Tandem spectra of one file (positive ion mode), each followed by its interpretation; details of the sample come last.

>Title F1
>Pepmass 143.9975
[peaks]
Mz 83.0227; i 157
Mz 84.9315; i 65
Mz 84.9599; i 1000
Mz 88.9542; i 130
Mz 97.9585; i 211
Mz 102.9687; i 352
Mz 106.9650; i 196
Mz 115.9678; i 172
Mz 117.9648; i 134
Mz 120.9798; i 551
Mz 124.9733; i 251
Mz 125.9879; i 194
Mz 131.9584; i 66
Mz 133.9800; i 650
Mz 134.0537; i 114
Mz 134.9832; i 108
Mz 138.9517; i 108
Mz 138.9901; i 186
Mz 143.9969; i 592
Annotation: Likely inorganic or metal-containing ion. Estimated probability 0.80. It comes off at 1.7 min.

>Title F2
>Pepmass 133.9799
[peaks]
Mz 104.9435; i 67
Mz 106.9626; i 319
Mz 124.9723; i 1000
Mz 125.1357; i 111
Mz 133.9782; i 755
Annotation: Likely inorganic or metal-containing ion. This scan alone may not settle the call. Estimated probability 0.78. It comes off at 1.7 min.

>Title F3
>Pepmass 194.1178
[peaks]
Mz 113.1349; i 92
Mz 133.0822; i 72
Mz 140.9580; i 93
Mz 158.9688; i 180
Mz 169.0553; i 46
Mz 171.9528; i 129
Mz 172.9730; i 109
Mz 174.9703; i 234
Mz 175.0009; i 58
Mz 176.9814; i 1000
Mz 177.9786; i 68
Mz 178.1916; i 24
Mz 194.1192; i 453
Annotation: Tentative composition C11H16NO2+. Much of the strong signal is not assigned to this ion. It comes off at 1.8 min.

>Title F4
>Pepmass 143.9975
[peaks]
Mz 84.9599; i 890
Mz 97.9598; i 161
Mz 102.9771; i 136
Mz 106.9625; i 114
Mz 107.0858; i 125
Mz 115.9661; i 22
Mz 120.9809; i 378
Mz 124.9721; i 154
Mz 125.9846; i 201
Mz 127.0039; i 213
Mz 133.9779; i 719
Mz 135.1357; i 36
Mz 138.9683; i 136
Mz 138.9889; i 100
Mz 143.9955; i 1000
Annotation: Likely inorganic or metal-containing ion. Estimated probability 0.80. It comes off at 1.6 min.

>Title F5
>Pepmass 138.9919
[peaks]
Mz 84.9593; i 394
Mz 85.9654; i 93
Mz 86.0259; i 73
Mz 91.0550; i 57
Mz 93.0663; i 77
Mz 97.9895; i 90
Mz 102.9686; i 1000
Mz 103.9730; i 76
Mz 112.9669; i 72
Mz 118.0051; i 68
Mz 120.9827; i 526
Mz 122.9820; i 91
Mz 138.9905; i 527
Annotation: Probably not a sample metabolite as such: calcium adduct ion, CaCH7O5+. Estimated probability 0.79. It comes off at 1.7 min.

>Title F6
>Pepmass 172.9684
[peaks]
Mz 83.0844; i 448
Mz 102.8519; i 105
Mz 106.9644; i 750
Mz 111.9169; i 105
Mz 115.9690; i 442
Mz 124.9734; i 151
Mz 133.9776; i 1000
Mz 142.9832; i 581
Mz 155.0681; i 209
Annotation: Likely inorganic or metal-containing ion. Estimated probability 0.80. It comes off at 1.6 min.

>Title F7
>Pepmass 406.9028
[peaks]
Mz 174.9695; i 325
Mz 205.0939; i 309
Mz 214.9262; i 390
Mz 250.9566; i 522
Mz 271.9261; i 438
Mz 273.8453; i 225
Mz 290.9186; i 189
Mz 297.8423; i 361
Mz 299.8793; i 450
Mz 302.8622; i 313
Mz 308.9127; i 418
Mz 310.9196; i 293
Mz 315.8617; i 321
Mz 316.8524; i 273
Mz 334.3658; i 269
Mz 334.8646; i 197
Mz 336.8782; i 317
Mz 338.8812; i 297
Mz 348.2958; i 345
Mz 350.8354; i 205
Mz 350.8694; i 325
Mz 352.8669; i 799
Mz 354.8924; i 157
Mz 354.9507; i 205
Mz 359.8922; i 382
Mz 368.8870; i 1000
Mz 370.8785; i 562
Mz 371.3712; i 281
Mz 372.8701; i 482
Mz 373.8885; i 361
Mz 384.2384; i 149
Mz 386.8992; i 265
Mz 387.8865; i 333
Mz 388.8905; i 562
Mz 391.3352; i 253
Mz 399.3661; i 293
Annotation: Precursor loses H2O to 388.8905, HF to 386.8992, 2 H2O to 370.8785. No confident formula. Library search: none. It comes off at 1.9 min.

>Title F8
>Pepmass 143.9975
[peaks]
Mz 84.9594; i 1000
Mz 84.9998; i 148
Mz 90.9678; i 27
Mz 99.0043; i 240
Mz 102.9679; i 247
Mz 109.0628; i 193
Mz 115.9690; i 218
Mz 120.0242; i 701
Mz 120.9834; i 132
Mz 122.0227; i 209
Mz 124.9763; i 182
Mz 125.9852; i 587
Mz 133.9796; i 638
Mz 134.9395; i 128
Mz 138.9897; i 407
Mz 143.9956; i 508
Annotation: Likely inorganic or metal-containing ion. Estimated probability 0.80. It comes off at 1.9 min.

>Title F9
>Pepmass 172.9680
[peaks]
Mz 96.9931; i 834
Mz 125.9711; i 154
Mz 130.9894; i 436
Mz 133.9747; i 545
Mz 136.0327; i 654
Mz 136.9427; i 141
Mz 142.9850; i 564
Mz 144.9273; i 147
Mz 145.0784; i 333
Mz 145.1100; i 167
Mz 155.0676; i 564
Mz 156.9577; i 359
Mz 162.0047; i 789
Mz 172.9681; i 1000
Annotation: Likely inorganic or metal-containing ion. This scan alone may not settle the call. Estimated probability 0.77. It comes off at 1.7 min.

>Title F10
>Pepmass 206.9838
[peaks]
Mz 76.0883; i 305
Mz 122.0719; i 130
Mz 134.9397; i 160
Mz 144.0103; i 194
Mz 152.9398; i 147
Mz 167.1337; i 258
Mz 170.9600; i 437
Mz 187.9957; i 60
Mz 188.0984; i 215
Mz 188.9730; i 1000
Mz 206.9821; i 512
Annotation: Tentative composition C2H9O7P2+. Estimated probability 0.58. It comes off at 1.7 min.
Peak assignments: m/z 206.9821 C2H9O7P2+ (precursor) | m/z 188.9730 C2H7O6P2+ loss of H2O | m/z 170.9600 C2H5O5P2+ loss of 2 H2O | m/z 134.9397 C2HO3P2+ loss of H8O4
Chance of each structure for C2H8O7P2 [M+H]+: Etidronic acid, CC(O)(P(=O)(O)O)P(=O)(O)O: 17% | none of these: 83%

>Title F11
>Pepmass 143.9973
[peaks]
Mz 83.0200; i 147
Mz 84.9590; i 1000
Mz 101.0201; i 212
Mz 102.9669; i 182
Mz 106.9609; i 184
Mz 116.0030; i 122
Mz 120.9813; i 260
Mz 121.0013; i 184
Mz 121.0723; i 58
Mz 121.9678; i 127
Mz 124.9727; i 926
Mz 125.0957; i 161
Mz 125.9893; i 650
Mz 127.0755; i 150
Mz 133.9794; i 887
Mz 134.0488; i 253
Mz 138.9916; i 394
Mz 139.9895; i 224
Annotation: Likely inorganic or metal-containing ion. Estimated probability 0.80. It comes off at 1.8 min.

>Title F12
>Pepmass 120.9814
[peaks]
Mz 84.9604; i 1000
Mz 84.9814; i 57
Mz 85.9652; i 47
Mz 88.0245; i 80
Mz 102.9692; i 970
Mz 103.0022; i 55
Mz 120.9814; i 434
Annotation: Precursor loses 2 H2O to 84.9604. No confident formula. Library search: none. It comes off at 1.8 min.

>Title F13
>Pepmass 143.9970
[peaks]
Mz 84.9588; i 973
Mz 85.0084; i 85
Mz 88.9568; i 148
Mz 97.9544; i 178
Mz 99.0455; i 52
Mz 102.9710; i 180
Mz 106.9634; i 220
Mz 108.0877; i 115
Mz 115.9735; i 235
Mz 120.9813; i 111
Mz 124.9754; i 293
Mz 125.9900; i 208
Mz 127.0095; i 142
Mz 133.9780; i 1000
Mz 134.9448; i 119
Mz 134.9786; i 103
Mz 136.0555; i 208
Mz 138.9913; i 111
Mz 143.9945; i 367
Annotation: Likely inorganic or metal-containing ion. Estimated probability 0.80. It comes off at 1.8 min.

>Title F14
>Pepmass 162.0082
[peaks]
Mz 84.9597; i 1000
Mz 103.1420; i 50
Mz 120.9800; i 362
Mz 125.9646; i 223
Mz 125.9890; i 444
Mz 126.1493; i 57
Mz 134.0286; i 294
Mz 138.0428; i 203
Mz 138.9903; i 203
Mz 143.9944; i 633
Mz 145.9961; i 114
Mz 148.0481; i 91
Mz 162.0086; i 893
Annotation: Likely inorganic or metal-containing ion. Estimated probability 0.80. It comes off at 1.7 min.

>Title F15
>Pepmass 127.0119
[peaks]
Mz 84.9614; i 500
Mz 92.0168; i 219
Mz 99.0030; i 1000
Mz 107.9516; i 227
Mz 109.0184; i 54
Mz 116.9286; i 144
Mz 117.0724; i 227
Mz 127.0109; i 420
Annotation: Likely inorganic or metal-containing ion. This scan alone may not settle the call. Estimated probability 0.71. It comes off at 1.6 min.

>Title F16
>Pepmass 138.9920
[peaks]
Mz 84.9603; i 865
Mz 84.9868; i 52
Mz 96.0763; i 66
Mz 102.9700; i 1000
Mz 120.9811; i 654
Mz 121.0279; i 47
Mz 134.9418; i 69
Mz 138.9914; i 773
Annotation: Probably not a sample metabolite as such: calcium adduct ion, CaCH7O5+. Estimated probability 0.79. It comes off at 1.6 min.

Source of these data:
Acquired on: maXis
This injection: method: C18 reverse phase, ESI positive, maXis; run type: blank
Dataset: Shiseido skin samples
